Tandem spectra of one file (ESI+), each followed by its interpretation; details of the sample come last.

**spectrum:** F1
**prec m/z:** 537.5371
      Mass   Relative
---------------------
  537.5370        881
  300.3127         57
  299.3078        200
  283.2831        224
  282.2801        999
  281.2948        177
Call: Tentatively N-[2-(hexadecanoylamino)ethyl]hexadecanamide, CCCCCCCCCCCCCCCC(=O)NCCNC(=O)CCCCCCCCCCCCCCC or a related isomer (C34H68N2O2, [M+H]+). Likely class: Fatty Acyls. Eluted at 627 s.
Chance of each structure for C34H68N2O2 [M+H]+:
N-[2-(hexadecanoylamino)ethyl]hexadecanamide, CCCCCCCCCCCCCCCC(=O)NCCNC(=O)CCCCCCCCCCCCCCC: 0.68
something else: 0.32
Peaks:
281.2948 C18H37N2+
282.2801 C18H36NO+
537.5370 C34H69N2O2+ (precursor)

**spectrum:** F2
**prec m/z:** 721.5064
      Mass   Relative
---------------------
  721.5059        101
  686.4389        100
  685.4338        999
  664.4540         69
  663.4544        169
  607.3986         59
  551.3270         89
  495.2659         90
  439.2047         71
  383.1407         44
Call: Ion formula probably C44H70N2O4P+. Another ion of the same compound would help confirm this. Much of the strong signal is not assigned to this ion. Eluted at 617 s.

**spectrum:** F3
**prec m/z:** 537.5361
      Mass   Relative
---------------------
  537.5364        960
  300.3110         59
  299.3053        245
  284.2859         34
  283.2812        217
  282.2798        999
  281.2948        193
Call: Tentatively N-[2-(hexadecanoylamino)ethyl]hexadecanamide, CCCCCCCCCCCCCCCC(=O)NCCNC(=O)CCCCCCCCCCCCCCC or a related isomer (C34H68N2O2, [M+H]+). Likely class: Fatty Acyls. Eluted at 628 s.
Chance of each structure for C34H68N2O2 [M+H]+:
N-[2-(hexadecanoylamino)ethyl]hexadecanamide, CCCCCCCCCCCCCCCC(=O)NCCNC(=O)CCCCCCCCCCCCCCC: 0.68
something else: 0.32
Peaks:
281.2948 C18H37N2+
282.2798 C18H36NO+
299.3053 C18H39N2O+
537.5364 C34H69N2O2+ (precursor)

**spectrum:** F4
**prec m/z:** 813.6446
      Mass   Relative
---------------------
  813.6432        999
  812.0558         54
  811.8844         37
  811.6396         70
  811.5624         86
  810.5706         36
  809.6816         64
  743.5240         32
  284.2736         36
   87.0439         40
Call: Low-mass fragments fit 87.0439 C4H7O2+. Formula: undetermined. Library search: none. Eluted at 623 s.

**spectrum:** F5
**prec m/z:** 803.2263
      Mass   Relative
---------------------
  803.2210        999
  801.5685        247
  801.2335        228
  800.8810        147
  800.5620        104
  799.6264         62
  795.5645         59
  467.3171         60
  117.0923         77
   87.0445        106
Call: Low-mass fragments fit 87.0445 C4H7O2+. Formula: undetermined. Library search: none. Eluted at 618 s.

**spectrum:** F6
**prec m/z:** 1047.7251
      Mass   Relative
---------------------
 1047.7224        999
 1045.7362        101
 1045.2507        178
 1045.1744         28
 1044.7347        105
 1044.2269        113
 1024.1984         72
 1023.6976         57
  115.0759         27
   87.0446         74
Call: Low-mass fragments fit 115.0759 C6H11O2+, 87.0446 C4H7O2+. Formula: undetermined. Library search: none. Eluted at 630 s.

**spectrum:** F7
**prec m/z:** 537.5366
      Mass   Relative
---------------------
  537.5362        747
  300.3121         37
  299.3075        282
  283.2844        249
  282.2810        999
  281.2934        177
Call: Composition C34H69N2O2+; not identified further. A better scan would help confirm this. Eluted at 626 s.

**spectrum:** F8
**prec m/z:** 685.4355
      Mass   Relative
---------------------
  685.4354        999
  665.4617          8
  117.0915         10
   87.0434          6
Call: Ion formula probably C42H63NaO4P+. Another ion of the same compound would help confirm this. Eluted at 616 s.

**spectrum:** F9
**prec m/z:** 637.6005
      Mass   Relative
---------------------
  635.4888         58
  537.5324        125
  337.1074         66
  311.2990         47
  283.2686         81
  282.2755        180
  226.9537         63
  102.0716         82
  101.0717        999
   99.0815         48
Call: Likely inorganic or metal-containing ion. A better scan would help confirm this. Eluted at 627 s.

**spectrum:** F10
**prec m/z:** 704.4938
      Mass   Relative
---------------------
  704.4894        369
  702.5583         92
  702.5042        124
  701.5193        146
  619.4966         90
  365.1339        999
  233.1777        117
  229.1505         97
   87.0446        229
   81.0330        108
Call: Low-mass fragments fit 87.0446 C4H7O2+. Formula: undetermined. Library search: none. Eluted at 626 s.

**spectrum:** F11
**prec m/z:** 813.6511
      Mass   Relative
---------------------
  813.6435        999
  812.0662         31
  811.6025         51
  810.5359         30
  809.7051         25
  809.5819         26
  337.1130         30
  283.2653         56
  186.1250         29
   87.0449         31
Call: Low-mass fragments fit 87.0449 C4H7O2+. Formula: undetermined. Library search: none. Eluted at 629 s.

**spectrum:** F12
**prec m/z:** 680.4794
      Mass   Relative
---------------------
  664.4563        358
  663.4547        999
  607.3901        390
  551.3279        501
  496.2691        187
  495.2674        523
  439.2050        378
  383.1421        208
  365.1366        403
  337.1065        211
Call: [M+NH4]+ of C42H63O4P, probably Tris(2,4-di-tert-butylphenyl)phosphate, CC(C)(C)c1ccc(OP(=O)(Oc2ccc(C(C)(C)C)cc2C(C)(C)C)Oc2ccc(C(C)(C)C)cc2C(C)(C)C)c(C(C)(C)C)c1. Likely class: Organic phosphoric acids and derivatives. Eluted at 617 s.
Chance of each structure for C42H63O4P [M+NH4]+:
Tris(2,4-di-tert-butylphenyl)phosphate, CC(C)(C)c1ccc(OP(=O)(Oc2ccc(C(C)(C)C)cc2C(C)(C)C)Oc2ccc(C(C)(C)C)cc2C(C)(C)C)c(C(C)(C)C)c1: 0.78
something else: 0.22
Peaks:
383.1421 C22H24O4P+
439.2050 C26H32O4P+
495.2674 C30H40O4P+
551.3279 C34H48O4P+
607.3901 C38H56O4P+ (C4H11N lost)
663.4547 C42H64O4P+ (NH3 lost)

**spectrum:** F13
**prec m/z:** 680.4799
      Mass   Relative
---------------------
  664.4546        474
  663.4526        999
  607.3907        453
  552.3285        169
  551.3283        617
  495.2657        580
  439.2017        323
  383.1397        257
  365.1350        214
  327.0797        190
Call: [M+NH4]+ of C42H63O4P, probably Tris(2,4-di-tert-butylphenyl)phosphate, CC(C)(C)c1ccc(OP(=O)(Oc2ccc(C(C)(C)C)cc2C(C)(C)C)Oc2ccc(C(C)(C)C)cc2C(C)(C)C)c(C(C)(C)C)c1. Likely class: Organic phosphoric acids and derivatives. Eluted at 616 s.
Chance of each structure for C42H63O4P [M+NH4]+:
Tris(2,4-di-tert-butylphenyl)phosphate, CC(C)(C)c1ccc(OP(=O)(Oc2ccc(C(C)(C)C)cc2C(C)(C)C)Oc2ccc(C(C)(C)C)cc2C(C)(C)C)c(C(C)(C)C)c1: 0.76
something else: 0.24
Peaks:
383.1397 C22H24O4P+
439.2017 C26H32O4P+
495.2657 C30H40O4P+
551.3283 C34H48O4P+
607.3907 C38H56O4P+ (C4H11N lost)
663.4526 C42H64O4P+ (NH3 lost)

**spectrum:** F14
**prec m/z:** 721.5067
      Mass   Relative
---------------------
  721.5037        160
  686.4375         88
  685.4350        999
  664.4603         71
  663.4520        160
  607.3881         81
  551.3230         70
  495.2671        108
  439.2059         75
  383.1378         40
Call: Ion formula probably C44H70N2O4P+. Another ion of the same compound would help confirm this. Much of the strong signal is not assigned to this ion. Eluted at 616 s.

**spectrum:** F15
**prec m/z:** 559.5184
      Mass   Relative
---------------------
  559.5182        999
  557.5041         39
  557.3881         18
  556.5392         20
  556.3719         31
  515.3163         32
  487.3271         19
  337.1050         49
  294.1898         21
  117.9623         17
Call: Composition C34H68N2NaO2+; not identified further. Another ion of the same compound would help confirm this. Eluted at 624 s.

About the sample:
Source: Homo sapiens
Acquired on: maXis
Sample: material: feces
Study: Danone fermentation study
Accession: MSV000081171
